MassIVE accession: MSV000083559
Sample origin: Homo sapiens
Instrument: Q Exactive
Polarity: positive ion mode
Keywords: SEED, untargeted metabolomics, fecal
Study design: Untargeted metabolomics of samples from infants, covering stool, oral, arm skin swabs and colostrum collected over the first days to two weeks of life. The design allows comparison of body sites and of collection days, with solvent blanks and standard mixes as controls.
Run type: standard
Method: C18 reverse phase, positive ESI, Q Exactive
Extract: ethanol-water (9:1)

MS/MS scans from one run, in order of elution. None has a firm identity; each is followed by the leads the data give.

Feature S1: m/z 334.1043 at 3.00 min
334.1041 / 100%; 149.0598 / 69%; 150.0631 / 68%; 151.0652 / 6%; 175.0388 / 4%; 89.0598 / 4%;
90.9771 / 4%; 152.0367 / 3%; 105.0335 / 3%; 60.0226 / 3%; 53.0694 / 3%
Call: Ion C18H17NNaO4+, likely [M+Na]+ of C18H17NO4; structure open. Another ion of the same compound would help confirm this. (p = 0.88).
Peak formulas, by exact mass: 334.1041 C18H17NNaO4+ precursor | 175.0388 C10H7O3+ loss of C8H10NNaO | 149.0598 C9H9O2+ loss of C9H8NNaO2 | 105.0335 C7H5O+

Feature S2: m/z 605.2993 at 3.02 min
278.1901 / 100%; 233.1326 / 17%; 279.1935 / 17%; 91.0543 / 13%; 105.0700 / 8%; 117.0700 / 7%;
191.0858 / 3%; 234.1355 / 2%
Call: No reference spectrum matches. No confident formula. Low-mass fragments fit 117.0700 C9H9+, 105.0700 C8H9+, 91.0543 C7H7+.

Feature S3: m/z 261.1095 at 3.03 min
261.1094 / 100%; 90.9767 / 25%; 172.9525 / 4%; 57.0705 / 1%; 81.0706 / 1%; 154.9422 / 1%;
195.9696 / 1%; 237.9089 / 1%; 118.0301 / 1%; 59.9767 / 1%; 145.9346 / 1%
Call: Composition C13H18NaO4+; not identified further. Another ion of the same compound would help confirm this.

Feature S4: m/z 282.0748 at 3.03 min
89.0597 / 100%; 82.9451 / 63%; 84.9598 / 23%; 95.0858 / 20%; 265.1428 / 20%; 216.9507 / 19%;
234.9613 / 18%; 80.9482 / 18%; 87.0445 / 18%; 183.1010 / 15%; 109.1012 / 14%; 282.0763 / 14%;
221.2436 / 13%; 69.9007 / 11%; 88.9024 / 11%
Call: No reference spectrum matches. No confident formula. Low-mass fragments fit 95.0858 C7H11+, 89.0597 C4H9O2+, 87.0445 C4H7O2+. Possible markers: 89.0597 (polyethylene glycol unit).

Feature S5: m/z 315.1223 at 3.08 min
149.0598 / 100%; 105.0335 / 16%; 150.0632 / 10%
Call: Likely Diethylene glycol dibenzoate, O=C(OCCOCCOC(=O)c1ccccc1)c1ccccc1 (C18H18O5, [M+H]+). (p = 0.84).
Peak formulas, by exact mass: 149.0598 C9H9O2+ loss of C9H10O3 | 105.0335 C7H5O+ benzoyl
Ranked candidates for C18H18O5 [M+H]+: Diethylene glycol dibenzoate, O=C(OCCOCCOC(=O)c1ccccc1)c1ccccc1: 0.84 | something else: 0.16

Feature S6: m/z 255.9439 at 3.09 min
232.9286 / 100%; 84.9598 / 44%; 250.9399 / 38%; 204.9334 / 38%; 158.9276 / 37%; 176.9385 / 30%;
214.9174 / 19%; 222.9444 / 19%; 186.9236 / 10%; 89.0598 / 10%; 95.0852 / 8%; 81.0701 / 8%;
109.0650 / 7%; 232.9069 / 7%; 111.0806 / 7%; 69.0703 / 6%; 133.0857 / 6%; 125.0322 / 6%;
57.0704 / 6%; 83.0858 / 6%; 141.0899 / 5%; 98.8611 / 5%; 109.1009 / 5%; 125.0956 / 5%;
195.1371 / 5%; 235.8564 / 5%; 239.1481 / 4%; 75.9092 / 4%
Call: Reads as inorganic or metal-containing ion. (p = 0.80)

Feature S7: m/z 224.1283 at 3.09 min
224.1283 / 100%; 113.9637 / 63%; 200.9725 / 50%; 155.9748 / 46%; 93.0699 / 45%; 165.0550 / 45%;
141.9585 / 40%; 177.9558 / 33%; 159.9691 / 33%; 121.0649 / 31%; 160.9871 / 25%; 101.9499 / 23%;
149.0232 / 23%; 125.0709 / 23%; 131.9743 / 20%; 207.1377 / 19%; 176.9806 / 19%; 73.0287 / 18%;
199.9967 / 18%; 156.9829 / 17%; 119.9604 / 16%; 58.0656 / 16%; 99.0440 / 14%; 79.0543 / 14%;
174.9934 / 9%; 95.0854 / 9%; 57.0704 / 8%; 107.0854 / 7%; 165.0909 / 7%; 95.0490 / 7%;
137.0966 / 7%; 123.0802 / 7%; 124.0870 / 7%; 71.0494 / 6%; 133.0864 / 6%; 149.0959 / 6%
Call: Tentative composition C12H18NO3+. This scan alone may not settle the call. Much of the strong signal is not assigned to this ion.

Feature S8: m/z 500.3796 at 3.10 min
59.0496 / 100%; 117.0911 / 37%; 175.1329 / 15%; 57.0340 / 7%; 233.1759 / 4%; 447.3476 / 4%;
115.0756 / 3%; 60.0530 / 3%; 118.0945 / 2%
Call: Likely PPG (8), CC(O)COC(C)COC(C)COC(C)COC(C)COC(C)COC(C)COC(C)CO (C24H50O9, [M+NH4]+). (p = 0.72).
Peak formulas, by exact mass: 233.1759 C12H25O4+ | 175.1329 C9H19O3+ | 117.0911 C6H13O2+ | 59.0496 C3H7O+ | 57.0340 C3H5O+
Ranked candidates for C24H50O9 [M+NH4]+: PPG (8), CC(O)COC(C)COC(C)COC(C)COC(C)COC(C)COC(C)COC(C)CO: 0.72 | CC(O)COC(C)COC(C)COC(C)COCC(C)OCC(C)OCC(C)OCC(C)O: 0.06 | something else: 0.22

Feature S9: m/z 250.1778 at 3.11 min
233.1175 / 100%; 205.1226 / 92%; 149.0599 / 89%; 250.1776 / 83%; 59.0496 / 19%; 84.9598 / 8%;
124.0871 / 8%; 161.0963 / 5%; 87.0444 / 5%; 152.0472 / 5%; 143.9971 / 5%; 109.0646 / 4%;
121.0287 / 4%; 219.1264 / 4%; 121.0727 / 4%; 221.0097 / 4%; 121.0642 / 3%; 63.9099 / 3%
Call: Composition C13H25NNaO2+; not identified further. Another ion of the same compound would help confirm this. Much of the strong signal is not assigned to this ion.

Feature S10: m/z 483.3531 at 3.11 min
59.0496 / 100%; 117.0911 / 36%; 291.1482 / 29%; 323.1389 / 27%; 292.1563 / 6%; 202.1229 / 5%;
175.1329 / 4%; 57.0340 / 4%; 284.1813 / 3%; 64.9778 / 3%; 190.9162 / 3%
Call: Likely PPG (8), CC(O)COC(C)COC(C)COC(C)COC(C)COC(C)COC(C)COC(C)CO (C24H50O9, [M+H]+). (p = 0.71).
Peak formulas, by exact mass: 175.1329 C9H19O3+ | 117.0911 C6H13O2+ | 59.0496 C3H7O+ | 57.0340 C3H5O+
Ranked candidates for C24H50O9 [M+H]+: PPG (8), CC(O)COC(C)COC(C)COC(C)COC(C)COC(C)COC(C)COC(C)CO: 0.71 | CC(O)COCC(C)OC(C)(C)OC(C)COCC(C)OC(C)(C)OC(C)COCC(C)O: 0.05 | CC(O)COC(C)COC(C)COC(C)COCC(C)OCC(C)OCC(C)OCC(C)O: 0.03 | something else: 0.21

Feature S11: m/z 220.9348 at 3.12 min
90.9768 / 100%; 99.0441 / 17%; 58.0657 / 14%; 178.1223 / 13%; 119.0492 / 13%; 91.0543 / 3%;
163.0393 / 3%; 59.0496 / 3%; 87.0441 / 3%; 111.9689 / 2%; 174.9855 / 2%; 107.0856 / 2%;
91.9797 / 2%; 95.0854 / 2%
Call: Reads as inorganic or metal-containing ion. (p = 0.80)

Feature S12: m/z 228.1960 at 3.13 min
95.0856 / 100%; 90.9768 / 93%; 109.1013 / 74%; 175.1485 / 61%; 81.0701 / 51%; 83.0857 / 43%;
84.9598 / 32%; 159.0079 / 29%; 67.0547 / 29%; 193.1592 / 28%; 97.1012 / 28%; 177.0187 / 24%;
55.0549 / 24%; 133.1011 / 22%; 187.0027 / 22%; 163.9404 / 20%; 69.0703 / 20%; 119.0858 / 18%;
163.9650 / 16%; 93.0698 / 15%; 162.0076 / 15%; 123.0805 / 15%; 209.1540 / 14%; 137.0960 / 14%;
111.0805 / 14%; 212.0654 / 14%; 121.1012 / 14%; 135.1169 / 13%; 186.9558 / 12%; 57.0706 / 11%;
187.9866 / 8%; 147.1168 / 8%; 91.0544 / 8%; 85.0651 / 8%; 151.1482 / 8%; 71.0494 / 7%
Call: Tentative composition C13H26NO2+. (p = 0.78).
Peak formulas, by exact mass: 193.1592 C13H21O+ loss of H2O + NH3 | 175.1485 C13H19+ loss of 2 H2O + NH3 | 151.1482 C11H19+ loss of C2H7NO2 | 147.1168 C11H15+ loss of C2H11NO2 | 135.1169 C10H15+ loss of C3H11NO2 | 133.1011 C10H13+ loss of C3H13NO2 | 123.0805 C8H11O+ loss of C5H15NO | 121.1012 C9H13+ loss of C4H13NO2 | 119.0858 C9H11+ loss of C4H15NO2 | 111.0805 C7H11O+ loss of C6H15NO | 109.1013 C8H13+ loss of C5H13NO2 | 97.1012 C7H13+ loss of C6H13NO2 | 95.0856 C7H11+ loss of C6H15NO2 | 93.0698 C7H9+ loss of C6H17NO2 | 91.0544 C7H7+ loss of C6H19NO2 | 85.0651 C5H9O+ loss of C8H17NO | 83.0857 C6H11+ loss of C7H15NO2 | 81.0701 C6H9+ loss of C7H17NO2 | 71.0494 C4H7O+ loss of C9H19NO | 69.0703 C5H9+ loss of C8H17NO2 | 67.0547 C5H7+ loss of C8H19NO2 | 57.0706 C4H9+ loss of C9H17NO2 | 55.0549 C4H7+ loss of C9H19NO2

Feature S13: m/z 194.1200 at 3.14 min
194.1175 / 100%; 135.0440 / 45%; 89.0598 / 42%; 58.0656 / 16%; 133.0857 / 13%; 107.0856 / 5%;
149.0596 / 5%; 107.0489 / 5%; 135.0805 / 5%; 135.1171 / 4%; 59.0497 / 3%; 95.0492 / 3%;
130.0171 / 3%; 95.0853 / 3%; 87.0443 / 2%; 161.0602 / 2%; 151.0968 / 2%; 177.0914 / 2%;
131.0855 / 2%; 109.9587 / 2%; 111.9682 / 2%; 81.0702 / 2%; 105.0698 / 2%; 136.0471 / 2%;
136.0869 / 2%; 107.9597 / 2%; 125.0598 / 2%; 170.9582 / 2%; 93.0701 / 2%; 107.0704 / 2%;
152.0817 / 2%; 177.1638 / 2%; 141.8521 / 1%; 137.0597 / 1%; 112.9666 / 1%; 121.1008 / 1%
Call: Ion C11H16NO2+, likely [M+H]+ of C11H15NO2; structure open. (p = 0.85).
Peak formulas, by exact mass: 194.1175 C11H16NO2+ precursor | 177.0914 C11H13O2+ loss of NH3 | 149.0596 C9H9O2+ loss of C2H7N | 135.1171 C10H15+ loss of CHNO2 | 135.0805 C9H11O+ loss of C2H5NO | 135.0440 C8H7O2+ loss of C3H9N | 131.0855 C10H11+ loss of CH5NO2 | 107.0856 C8H11+ loss of C3H5NO2 | 107.0489 C7H7O+ loss of C4H9NO | 95.0853 C7H11+ loss of C4H5NO2 | 95.0492 C6H7O+ loss of C5H9NO | 87.0443 C4H7O2+ loss of C7H9N | 59.0497 C3H7O+ loss of C8H9NO | 58.0656 C3H8N+ loss of C8H8O2

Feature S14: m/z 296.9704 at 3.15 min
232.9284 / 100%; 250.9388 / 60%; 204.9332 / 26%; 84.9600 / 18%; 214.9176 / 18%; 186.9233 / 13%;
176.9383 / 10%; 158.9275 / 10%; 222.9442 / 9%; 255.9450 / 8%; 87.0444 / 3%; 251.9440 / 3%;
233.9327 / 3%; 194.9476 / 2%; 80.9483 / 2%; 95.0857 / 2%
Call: Reads as inorganic or metal-containing ion. (p = 0.80)

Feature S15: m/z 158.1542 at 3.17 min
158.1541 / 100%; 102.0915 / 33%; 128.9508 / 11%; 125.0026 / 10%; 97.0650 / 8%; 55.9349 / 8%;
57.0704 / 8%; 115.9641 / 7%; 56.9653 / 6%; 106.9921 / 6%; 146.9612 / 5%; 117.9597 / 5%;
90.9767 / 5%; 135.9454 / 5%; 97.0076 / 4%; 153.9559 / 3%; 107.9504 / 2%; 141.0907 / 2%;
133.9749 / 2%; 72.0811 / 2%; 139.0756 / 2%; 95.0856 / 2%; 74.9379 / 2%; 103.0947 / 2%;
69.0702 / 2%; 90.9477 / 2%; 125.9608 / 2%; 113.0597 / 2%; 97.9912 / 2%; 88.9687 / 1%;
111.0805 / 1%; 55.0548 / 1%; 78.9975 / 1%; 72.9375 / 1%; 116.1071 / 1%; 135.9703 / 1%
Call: Ion C9H20NO+, likely [M+H]+ of C9H19NO; structure open.
